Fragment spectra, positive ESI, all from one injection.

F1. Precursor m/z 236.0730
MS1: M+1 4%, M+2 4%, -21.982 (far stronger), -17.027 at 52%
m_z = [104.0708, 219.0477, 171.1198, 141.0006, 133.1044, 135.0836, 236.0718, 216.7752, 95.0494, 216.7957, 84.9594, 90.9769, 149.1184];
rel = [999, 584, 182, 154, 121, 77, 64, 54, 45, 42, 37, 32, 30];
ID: Losses from the precursor: NH3 to 219.0477. Small ions: 104.0708 C4H10NO2+. RT 2 s. Energy setting: 30.

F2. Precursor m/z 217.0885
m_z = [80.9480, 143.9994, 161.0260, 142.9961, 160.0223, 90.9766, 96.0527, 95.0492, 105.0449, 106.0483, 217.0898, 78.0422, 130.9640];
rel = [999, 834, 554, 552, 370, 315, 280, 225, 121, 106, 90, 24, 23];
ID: Losses from the precursor: C4H8 to 161.0260. Small ions: 95.0492 C6H7O+. RT 2 s. Energy setting: 30.

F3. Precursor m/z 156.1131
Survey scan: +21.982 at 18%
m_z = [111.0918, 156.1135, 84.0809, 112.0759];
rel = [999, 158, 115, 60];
ann = ["C6H11N2+", "C7H14N3O+ precursor", "C5H10N+", "C6H10NO+"]
ID: C7H14N3O+; most likely C7H13N3O as [M+H]+. No structure assigned. (p = 0.71). RT 3 s. Energy setting: 30.

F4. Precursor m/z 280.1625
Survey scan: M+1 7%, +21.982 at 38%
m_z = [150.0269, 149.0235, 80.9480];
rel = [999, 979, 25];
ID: The ion is C16H23O4+. What was isolated is the M+1 isotope of that ion. RT 3 s. Energy setting: 30.

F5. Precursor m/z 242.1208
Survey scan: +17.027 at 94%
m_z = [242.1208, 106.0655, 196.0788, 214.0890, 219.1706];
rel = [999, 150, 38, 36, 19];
ann = ["C12H20NO2S+ precursor", "C7H8N+", "C10H14NOS+", "C10H16NO2S+", ""]
ID: C12H20NO2S+; most likely C12H19NO2S as [M+H]+. No structure assigned. A better scan would help confirm this. (p = 0.70). RT 3 s. Energy setting: 30.

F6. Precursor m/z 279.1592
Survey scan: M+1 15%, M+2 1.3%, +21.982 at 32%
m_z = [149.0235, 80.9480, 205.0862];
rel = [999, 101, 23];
ann = ["C8H5O3+", "", ""]
ID: Tentatively Dibutyl phthalate, CCCCOC(=O)c1ccccc1C(=O)OCCCC or a related isomer (C16H22O4, [M+H]+). Likely class: Benzene and substituted derivatives. (p = 0.52). RT 3 s. Energy setting: 30.
Possible structures for C16H22O4 [M+H]+ (probability): Dibutyl phthalate, CCCCOC(=O)c1ccccc1C(=O)OCCCC (48%); Diisobutyl phthalate, CC(C)COC(=O)c1ccccc1C(=O)OCC(C)C (8%); Octyl hydrogen phthalate, CCCCCCCCOC(=O)c1ccccc1C(=O)O (5%); Butyl isobutyl phthalate, CCCCOC(=O)c1ccccc1C(=O)OCC(C)C (4%); other (35%)

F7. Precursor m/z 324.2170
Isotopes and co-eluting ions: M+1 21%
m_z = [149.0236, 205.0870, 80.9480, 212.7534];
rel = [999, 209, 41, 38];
ann = ["C8H5O3+", "", "", ""]
ID: C18H30NO4+; most likely C18H26O4 as [M+NH4]+. No structure assigned. Likely class: Benzene and substituted derivatives. (p = 0.98). RT 4 s. Energy setting: 30.
Possible structures for C18H26O4 [M+NH4]+ (probability): 1-O-butyl 2-O-hexyl benzene-1,2-dicarboxylate, CCCCCCOC(=O)c1ccccc1C(=O)OCCCC (12%); other (88%)

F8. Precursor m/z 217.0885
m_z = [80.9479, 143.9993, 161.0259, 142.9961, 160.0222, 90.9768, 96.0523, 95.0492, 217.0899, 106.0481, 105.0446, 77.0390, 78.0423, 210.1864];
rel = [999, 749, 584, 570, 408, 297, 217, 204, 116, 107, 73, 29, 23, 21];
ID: Losses from the precursor: C4H8 to 161.0259. Small ions: 95.0492 C6H7O+. The spectrum may be mixed. RT 5 s. Energy setting: 30.

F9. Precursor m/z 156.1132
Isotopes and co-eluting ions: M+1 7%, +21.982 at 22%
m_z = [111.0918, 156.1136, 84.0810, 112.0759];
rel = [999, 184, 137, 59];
ann = ["C6H11N2+", "C7H14N3O+ precursor", "C5H10N+", "C6H10NO+"]
ID: C7H14N3O+; most likely C7H13N3O as [M+H]+. No structure assigned. Likely class: Carboxylic acids and derivatives. (p = 0.71). RT 6 s. Energy setting: 30.

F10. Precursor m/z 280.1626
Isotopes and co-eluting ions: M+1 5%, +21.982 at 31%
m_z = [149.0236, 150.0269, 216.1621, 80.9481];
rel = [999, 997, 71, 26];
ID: C16H23O4+; most likely C16H22O4 as [M+H]+. No structure assigned. Likely class: Benzene and substituted derivatives. What was isolated is the M+1 isotope of that ion. (p = 0.71). RT 6 s. Energy setting: 30.

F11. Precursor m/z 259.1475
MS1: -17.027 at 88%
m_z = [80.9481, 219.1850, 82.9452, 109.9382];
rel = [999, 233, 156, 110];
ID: Best ion formula, uncertain: C12H23N2O2S+. Another ion of the same compound would help confirm this. RT 6 s. Energy setting: 30.

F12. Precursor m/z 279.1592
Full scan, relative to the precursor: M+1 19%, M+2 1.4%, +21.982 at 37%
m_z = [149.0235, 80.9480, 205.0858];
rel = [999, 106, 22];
ann = ["C8H5O3+", "", ""]
ID: Tentatively Dibutyl phthalate, CCCCOC(=O)c1ccccc1C(=O)OCCCC or a related isomer (C16H22O4, [M+H]+). Likely class: Benzene and substituted derivatives. (p = 0.52). RT 6 s. Energy setting: 30.
Possible structures for C16H22O4 [M+H]+ (probability): Dibutyl phthalate, CCCCOC(=O)c1ccccc1C(=O)OCCCC (47%); Diisobutyl phthalate, CC(C)COC(=O)c1ccccc1C(=O)OCC(C)C (9%); Octyl hydrogen phthalate, CCCCCCCCOC(=O)c1ccccc1C(=O)O (6%); Butyl isobutyl phthalate, CCCCOC(=O)c1ccccc1C(=O)OCC(C)C (4%); other (34%)

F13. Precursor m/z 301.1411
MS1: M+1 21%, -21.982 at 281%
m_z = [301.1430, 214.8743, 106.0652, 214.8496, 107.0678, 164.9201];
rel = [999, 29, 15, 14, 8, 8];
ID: The ion is C16H22NaO4+. Another ion of the same compound would help confirm this. RT 7 s. Energy setting: 30.

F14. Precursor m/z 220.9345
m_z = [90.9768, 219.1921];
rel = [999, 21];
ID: Likely inorganic or metal-containing ion. (p = 0.65). RT 8 s. Energy setting: 30.

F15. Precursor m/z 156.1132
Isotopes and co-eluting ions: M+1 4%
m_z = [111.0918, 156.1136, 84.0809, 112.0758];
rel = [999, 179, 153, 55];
ann = ["C6H11N2+", "C7H14N3O+ precursor", "C5H10N+", "C6H10NO+"]
ID: C7H14N3O+; most likely C7H13N3O as [M+H]+. No structure assigned. (p = 0.71). RT 8 s. Energy setting: 30.

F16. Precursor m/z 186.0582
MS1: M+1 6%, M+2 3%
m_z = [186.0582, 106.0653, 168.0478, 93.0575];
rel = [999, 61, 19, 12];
ann = ["C8H12NO2S+ precursor", "C7H8N+", "C8H10NOS+", "C6H7N+•"]
ID: Best ion formula, uncertain: C8H12NO2S+. This spectrum alone may not be enough to confirm it. (p = 0.56). RT 8 s. Energy setting: 30.

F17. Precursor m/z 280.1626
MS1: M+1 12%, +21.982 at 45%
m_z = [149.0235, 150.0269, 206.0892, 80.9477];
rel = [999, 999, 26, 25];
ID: C16H23O4+; most likely C16H22O4 as [M+H]+. No structure assigned. Likely class: Benzene and substituted derivatives. What was isolated is the M+1 isotope of that ion. (p = 0.72). RT 8 s. Energy setting: 30.

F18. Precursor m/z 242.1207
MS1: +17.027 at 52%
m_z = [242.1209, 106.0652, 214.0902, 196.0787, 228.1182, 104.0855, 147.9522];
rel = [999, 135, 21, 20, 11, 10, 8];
ann = ["C12H20NO2S+ precursor", "C7H8N+", "C10H16NO2S+", "C10H14NOS+", "", "", ""]
ID: C12H20NO2S+; most likely C12H19NO2S as [M+H]+. No structure assigned. A better scan would help confirm this. (p = 0.70). RT 8 s. Energy setting: 30.

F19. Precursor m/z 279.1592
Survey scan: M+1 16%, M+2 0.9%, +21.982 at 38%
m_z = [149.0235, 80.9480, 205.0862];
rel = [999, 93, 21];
ann = ["C8H5O3+", "", ""]
ID: Tentatively Dibutyl phthalate, CCCCOC(=O)c1ccccc1C(=O)OCCCC or a related isomer (C16H22O4, [M+H]+). Likely class: Benzene and substituted derivatives. (p = 0.52). RT 9 s. Energy setting: 30.
Possible structures for C16H22O4 [M+H]+ (probability): Dibutyl phthalate, CCCCOC(=O)c1ccccc1C(=O)OCCCC (47%); Diisobutyl phthalate, CC(C)COC(=O)c1ccccc1C(=O)OCC(C)C (3%); other (50%)

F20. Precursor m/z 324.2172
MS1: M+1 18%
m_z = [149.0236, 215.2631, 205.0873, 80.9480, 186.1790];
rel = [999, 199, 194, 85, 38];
ann = ["C8H5O3+", "", "", "", ""]
ID: C18H30NO4+; most likely C18H26O4 as [M+NH4]+. No structure assigned. Likely class: Benzene and substituted derivatives. (p = 0.97). RT 9 s. Energy setting: 30.
Possible structures for C18H26O4 [M+NH4]+ (probability): 1-O-butyl 2-O-hexyl benzene-1,2-dicarboxylate, CCCCCCOC(=O)c1ccccc1C(=O)OCCCC (12%); other (88%)

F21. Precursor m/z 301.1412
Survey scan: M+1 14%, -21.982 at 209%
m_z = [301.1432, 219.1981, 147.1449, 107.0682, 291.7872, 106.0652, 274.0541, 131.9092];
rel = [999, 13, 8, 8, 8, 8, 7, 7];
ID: The ion is C16H22NaO4+. Another ion of the same compound would help confirm this. RT 10 s. Energy setting: 30.

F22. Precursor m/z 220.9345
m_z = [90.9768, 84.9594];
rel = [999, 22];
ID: Likely inorganic or metal-containing ion. (p = 0.65). RT 11 s. Energy setting: 30.

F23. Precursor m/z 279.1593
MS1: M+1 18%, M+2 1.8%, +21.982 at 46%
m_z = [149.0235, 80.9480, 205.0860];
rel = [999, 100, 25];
ann = ["C8H5O3+", "", ""]
ID: C16H23O4+; most likely C16H22O4 as [M+H]+. No structure assigned. Likely class: Benzene and substituted derivatives. (p = 1.00). RT 11 s. Energy setting: 30.
Possible structures for C16H22O4 [M+H]+ (probability): Dibutyl phthalate, CCCCOC(=O)c1ccccc1C(=O)OCCCC (30%); Diisobutyl phthalate, CC(C)COC(=O)c1ccccc1C(=O)OCC(C)C (6%); other (64%)

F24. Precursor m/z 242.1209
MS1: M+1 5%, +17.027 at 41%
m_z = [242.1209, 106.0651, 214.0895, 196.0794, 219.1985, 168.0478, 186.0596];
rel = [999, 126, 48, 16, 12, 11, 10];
ann = ["C12H20NO2S+ precursor", "C7H8N+", "C10H16NO2S+", "C10H14NOS+", "", "C8H10NOS+", "C8H12NO2S+"]
ID: C12H20NO2S+; most likely C12H19NO2S as [M+H]+. No structure assigned. A better scan would help confirm this. (p = 0.70). RT 11 s. Energy setting: 30.

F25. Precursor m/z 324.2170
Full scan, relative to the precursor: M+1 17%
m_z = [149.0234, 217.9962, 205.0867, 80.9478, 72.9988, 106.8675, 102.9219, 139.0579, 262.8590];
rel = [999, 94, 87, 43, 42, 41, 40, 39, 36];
ann = ["C8H5O3+", "", "", "", "", "", "", "", ""]
ID: [M+NH4]+ of C18H26O4; probably Dipentyl phthalate, CCCCCOC(=O)c1ccccc1C(=O)OCCCCC or a near isomer. Likely class: Benzene and substituted derivatives. A better scan would help confirm this. (p = 0.78). RT 12 s. Energy setting: 30.

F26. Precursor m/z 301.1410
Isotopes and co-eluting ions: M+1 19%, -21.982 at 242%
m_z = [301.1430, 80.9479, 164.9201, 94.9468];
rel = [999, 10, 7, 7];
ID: The ion is C16H22NaO4+. Another ion of the same compound would help confirm this. RT 12 s. Energy setting: 30.

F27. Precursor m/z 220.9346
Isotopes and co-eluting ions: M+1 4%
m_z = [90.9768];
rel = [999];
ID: Likely inorganic or metal-containing ion. (p = 0.65). RT 13 s. Energy setting: 30.

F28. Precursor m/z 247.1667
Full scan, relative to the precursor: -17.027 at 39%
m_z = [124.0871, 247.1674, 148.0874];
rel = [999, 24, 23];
ann = ["C6H10N3+", "C12H19N6+ precursor", ""]
ID: Best ion formula, uncertain: C12H19N6+. (p = 0.74). RT 13 s. Energy setting: 30.

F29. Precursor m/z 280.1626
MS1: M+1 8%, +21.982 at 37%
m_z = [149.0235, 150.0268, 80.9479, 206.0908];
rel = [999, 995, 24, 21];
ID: C16H23O4+; most likely C16H22O4 as [M+H]+. No structure assigned. Likely class: Benzene and substituted derivatives. What was isolated is the M+1 isotope of that ion. (p = 0.72). RT 14 s. Energy setting: 30.

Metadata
Species: Arabidopsis thaliana
Mass spectrometer: Thermo Q Exactive HF hybrid Orbitrap
Method: lipidomics, CSH C18, positive mode
Material: plant tissue
Study: Arabidopsis Nit1 knockout metabolomics
Repository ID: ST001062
